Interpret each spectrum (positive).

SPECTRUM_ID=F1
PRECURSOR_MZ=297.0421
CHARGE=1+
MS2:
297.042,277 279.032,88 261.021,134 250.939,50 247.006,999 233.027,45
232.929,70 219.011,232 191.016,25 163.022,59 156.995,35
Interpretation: Precursor loses 2 H2O to 261.021. Formula candidates: C13H13O6S+ 0.72. If right, neutral C13H12O6S, [M+H]+. Under C13H13O6S+: peaks explained: 279.032 C13H11O5S+, 261.021 C13H9O4S+, 247.006 C12H7O4S+, 233.027 C12H9O3S+, 219.011 C11H7O3S+, 163.022 C9H7OS+. Elutes at 2.0 min.

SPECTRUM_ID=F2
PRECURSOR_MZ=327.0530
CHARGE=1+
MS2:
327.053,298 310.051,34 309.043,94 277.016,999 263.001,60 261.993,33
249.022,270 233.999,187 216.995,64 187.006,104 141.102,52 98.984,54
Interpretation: Formula candidates: C14H15O7S+ 0.54. If right, neutral C14H14O7S, [M+H]+. Under C14H15O7S+: fragments: 309.043 C14H13O6S+, 277.016 C13H9O5S+, 263.001 C12H7O5S+, 249.022 C12H9O4S+, 187.006 C7H7O4S+. Elutes at 2.0 min.

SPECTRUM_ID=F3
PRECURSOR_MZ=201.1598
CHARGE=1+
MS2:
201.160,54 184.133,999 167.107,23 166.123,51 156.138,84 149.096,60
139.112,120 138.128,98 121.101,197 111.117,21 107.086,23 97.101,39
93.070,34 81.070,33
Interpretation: [M+H]+ of C10H20N2O2; best candidate, uncertain: decanediamide, NC(=O)CCCCCCCCC(N)=O. Confidence 0.63. Elutes at 2.0 min.
Ranked candidates for C10H20N2O2 [M+H]+: decanediamide, NC(=O)CCCCCCCCC(N)=O, p=0.63; 2-methylnonanediamide, CC(CCCCCCC(N)=O)C(N)=O, p=0.03; something else, p=0.34
Peak assignments: 121.101 = C9H13+; 138.128 = C9H16N+; 139.112 = C9H15O+; 156.138 = C9H18NO+; 166.123 = C10H16NO+; 184.133 = C10H18NO2+; 201.160 = C10H21N2O2+ (precursor)

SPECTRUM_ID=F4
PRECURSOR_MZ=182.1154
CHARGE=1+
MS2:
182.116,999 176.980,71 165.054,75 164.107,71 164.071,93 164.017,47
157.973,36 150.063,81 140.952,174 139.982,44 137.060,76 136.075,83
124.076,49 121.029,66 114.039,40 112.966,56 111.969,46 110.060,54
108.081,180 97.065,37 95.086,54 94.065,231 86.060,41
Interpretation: By mass alone: 108.081 C7H10N+, 86.060 C4H8NO+. Elutes at 2.1 min.

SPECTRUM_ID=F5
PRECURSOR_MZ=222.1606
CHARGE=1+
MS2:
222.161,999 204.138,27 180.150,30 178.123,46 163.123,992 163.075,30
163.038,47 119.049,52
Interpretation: Likely formula C12H19N3O ([M+H]+, ion C12H20N3O+). Confidence 0.80. Elutes at 2.1 min.
Peak assignments: 119.049 = C8H7O+; 163.123 = C10H15N2+; 178.123 = C11H16NO+; 222.161 = C12H20N3O+ (precursor)

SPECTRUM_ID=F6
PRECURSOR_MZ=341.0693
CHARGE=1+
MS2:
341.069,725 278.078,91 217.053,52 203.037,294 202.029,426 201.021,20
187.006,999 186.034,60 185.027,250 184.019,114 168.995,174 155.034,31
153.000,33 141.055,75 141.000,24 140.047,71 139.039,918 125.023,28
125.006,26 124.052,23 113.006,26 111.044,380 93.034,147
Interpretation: Formula candidates: C15H17O7S+ 0.64. Under C15H17O7S+: fragments: 217.053 C9H13O4S+, 203.037 C8H11O4S+, 187.006 C7H7O4S+, 185.027 C8H9O3S+, 168.995 C7H5O3S+, 141.055 C7H9O3+, 139.039 C7H7O3+, 111.044 C6H7O2+, 93.034 C6H5O+. Elutes at 2.1 min.

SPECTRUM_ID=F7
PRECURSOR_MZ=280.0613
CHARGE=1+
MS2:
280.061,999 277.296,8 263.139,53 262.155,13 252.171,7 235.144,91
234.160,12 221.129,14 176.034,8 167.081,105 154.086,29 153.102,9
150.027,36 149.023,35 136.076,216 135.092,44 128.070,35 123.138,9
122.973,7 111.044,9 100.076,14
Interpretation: Tentative composition C11H15NNaO4S+. Another ion of the same compound would help confirm this. Elutes at 2.1 min.

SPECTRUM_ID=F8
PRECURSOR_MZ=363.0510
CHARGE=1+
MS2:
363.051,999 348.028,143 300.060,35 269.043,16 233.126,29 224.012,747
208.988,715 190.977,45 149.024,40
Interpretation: Formula candidates: C16H10F3N4OS+ 0.58; C15H16NaO7S+ 0.32. If right, neutral C16H9F3N4OS, [M+H]+. Elutes at 2.1 min.

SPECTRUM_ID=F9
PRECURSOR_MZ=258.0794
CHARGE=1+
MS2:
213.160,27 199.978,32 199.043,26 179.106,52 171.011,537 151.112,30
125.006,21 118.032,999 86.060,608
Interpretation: Likely formula C11H15NO4S ([M+H]+, ion C11H16NO4S+). Confidence 0.73. Elutes at 2.1 min.
Ranked candidates for C11H15NO4S [M+H]+: 4-(4-methoxyphenyl)sulfonylmorpholine, COc1ccc(S(=O)(=O)N2CCOCC2)cc1, p=0.26; something else, p=0.74
Peak assignments: 86.060 = C4H8NO+; 118.032 = C4H8NOS+; 171.011 = C7H7O3S+; 179.106 = C11H15O2+

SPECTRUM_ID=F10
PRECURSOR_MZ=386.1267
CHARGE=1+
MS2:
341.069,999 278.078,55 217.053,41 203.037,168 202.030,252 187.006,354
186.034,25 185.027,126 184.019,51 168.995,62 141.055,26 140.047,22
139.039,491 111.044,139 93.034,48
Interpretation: Precursor loses C2H7N to 341.069. Formula candidates: C17H24NO7S+ 0.52. Under C17H24NO7S+: assigned ions: 341.069 C15H17O7S+, 217.053 C9H13O4S+, 203.037 C8H11O4S+, 187.006 C7H7O4S+, 185.027 C8H9O3S+, 168.995 C7H5O3S+, 139.039 C7H7O3+, 111.044 C6H7O2+, 93.034 C6H5O+. Elutes at 2.1 min.

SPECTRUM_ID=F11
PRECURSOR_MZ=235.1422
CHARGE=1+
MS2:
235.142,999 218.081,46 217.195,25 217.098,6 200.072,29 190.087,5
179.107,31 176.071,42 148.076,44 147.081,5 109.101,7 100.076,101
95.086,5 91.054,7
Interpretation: By mass alone: 109.101 C8H13+, 95.086 C7H11+. Elutes at 2.2 min.

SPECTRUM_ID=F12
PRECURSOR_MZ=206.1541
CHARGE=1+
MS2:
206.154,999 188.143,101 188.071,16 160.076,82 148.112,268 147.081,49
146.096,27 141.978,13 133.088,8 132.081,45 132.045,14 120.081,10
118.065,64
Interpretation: Likely formula C13H19NO ([M+H]+, ion C13H20NO+). Confidence 0.84. Elutes at 2.2 min.
Peak assignments: 118.065 = C8H8N+; 132.081 = C9H10N+; 146.096 = C10H12N+; 147.081 = C10H11O+; 148.112 = C10H14N+; 188.143 = C13H18N+; 206.154 = C13H20NO+ (precursor)

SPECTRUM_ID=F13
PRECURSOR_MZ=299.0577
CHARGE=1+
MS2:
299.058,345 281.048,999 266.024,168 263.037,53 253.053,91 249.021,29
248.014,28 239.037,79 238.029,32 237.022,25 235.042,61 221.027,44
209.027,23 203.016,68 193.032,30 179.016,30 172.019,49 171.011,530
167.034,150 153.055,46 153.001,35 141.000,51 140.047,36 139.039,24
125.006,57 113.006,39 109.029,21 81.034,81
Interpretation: Tentative composition C13H15O6S+. Confidence 0.60. Elutes at 2.2 min.
Peak assignments: 81.034 = C5H5O+; 125.006 = C6H5OS+; 141.000 = C6H5O2S+; 153.055 = C8H9O3+; 167.034 = C8H7O4+; 171.011 = C7H7O3S+; 203.016 = C11H7O2S+; 221.027 = C11H9O3S+; 235.042 = C12H11O3S+; 239.037 = C11H11O4S+; 253.053 = C12H13O4S+; 263.037 = C13H11O4S+; 266.024 = C12H10O5S+•; 281.048 = C13H13O5S+; 299.058 = C13H15O6S+ (precursor)

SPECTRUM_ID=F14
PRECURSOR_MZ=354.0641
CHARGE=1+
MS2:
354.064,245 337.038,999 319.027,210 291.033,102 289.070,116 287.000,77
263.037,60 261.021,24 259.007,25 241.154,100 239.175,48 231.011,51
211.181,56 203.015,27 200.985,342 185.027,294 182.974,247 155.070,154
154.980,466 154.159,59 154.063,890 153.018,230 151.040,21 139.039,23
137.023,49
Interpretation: Tentative composition C15H16NO7S+. Confidence 0.51. Elutes at 2.3 min.
Peak assignments: 137.023 = C7H5O3+; 153.018 = C7H5O4+; 154.063 = C8H10O3+•; 155.070 = C8H11O3+; 185.027 = C8H9O3S+; 200.985 = C7H5O5S+; 231.011 = C12H7O3S+; 263.037 = C13H11O4S+; 289.070 = C15H13O6+; 291.033 = C14H11O5S+; 319.027 = C15H11O6S+; 337.038 = C15H13O7S+; 354.064 = C15H16NO7S+ (precursor)

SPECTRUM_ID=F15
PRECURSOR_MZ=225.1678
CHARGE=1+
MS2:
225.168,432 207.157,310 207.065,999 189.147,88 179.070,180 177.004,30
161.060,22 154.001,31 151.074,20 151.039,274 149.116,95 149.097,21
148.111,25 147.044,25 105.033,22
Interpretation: Precursor loses H2O to 207.157. By mass alone: 149.116 C7H17O3+. Elutes at 2.3 min.

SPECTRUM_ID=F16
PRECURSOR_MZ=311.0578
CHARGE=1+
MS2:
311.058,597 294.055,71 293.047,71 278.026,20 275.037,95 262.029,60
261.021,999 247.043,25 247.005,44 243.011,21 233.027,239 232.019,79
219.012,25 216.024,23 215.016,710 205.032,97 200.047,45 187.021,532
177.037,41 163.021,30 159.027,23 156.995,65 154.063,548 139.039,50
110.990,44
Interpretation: Likely formula C14H14O6S ([M+H]+, ion C14H15O6S+). Confidence 0.85. Elutes at 2.3 min.
Ranked candidates for C14H14O6S [M+H]+: COC(=O)CC(O)C(O)c1cccc2sc(C(=O)O)cc12, p=0.20; something else, p=0.80
Peak assignments: 110.990 = C5H3OS+; 139.039 = C7H7O3+; 154.063 = C8H10O3+•; 156.995 = C6H5O3S+; 177.037 = C10H9OS+; 187.021 = C11H7OS+; 205.032 = C11H9O2S+; 215.016 = C12H7O2S+; 233.027 = C12H9O3S+; 247.005 = C12H7O4S+; 261.021 = C13H9O4S+; 275.037 = C14H11O4S+; 293.047 = C14H13O5S+; 311.058 = C14H15O6S+ (precursor)

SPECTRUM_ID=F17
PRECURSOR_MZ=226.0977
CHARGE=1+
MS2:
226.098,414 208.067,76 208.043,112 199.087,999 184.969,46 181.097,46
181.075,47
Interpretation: Likely formula C13H11N3O ([M+H]+, ion C13H12N3O+). A better scan would help confirm this. Confidence 0.90. Elutes at 2.3 min.
Ranked candidates for C13H11N3O [M+H]+: 1-methyl-9H-pyrido[3,4-b]indole-3-carboxamide, Cc1nc(C(N)=O)cc2c1[nH]c1ccccc12, p=0.37; something else, p=0.63
Peak assignments: 181.075 = C12H9N2+; 199.087 = C12H11N2O+; 226.098 = C13H12N3O+ (precursor)

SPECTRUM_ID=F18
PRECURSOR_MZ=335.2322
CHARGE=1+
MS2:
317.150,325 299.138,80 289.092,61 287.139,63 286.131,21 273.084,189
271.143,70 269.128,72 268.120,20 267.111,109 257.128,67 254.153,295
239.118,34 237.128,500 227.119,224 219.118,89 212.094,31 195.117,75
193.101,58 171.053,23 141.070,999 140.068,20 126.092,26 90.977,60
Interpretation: Tentative composition C19H31N2O3+. Elutes at 2.3 min.

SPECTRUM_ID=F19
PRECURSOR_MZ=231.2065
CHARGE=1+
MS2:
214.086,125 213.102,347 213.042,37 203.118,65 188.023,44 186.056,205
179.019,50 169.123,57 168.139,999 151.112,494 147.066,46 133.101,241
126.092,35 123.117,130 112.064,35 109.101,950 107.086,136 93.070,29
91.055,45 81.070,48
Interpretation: By mass alone: 123.117 C9H15+, 109.101 C8H13+. Elutes at 2.3 min.

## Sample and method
Species: Amycolatopsis
MS platform: Q-Exactive
Preparation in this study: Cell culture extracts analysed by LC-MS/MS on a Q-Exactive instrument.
Study design: Non-targeted MS/MS profiling of extracts from Amycolatopsis cell cultures, with blank runs included.
Material: cell culture extract
Method: Q-Exactive LC-MS/MS
Data set: Amycolatopsis Extracts
Accession: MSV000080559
